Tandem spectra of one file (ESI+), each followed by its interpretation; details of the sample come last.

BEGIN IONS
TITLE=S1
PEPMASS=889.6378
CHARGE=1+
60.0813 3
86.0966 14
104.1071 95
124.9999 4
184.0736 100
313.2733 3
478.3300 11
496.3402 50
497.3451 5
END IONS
Small ions: 104.1071 C5H14NO+, 86.0966 C5H12N+. Possible markers: 104.1071 (choline). No formula scored well. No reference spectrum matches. It comes off at 6.3 min.

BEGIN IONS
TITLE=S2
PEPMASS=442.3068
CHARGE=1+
90.0551 27 C3H8NO2+
114.0664 4
132.0769 100 C4H10N3O2+
442.3070 24 precursor
END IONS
Tentative composition C26H40N3O3+. Likely class: Carboxylic acids and derivatives. It comes off at 6.3 min.

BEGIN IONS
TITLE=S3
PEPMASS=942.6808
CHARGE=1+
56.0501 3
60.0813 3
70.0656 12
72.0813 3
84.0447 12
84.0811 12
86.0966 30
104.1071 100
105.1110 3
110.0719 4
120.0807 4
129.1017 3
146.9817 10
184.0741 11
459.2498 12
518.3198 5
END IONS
Small ions: 104.1071 C5H14NO+, 86.0966 C5H12N+, 84.0811 C5H10N+, 84.0447 C4H6NO+, 70.0656 C4H8N+. Possible markers: 104.1071 (choline). No formula scored well. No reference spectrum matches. It comes off at 6.3 min.
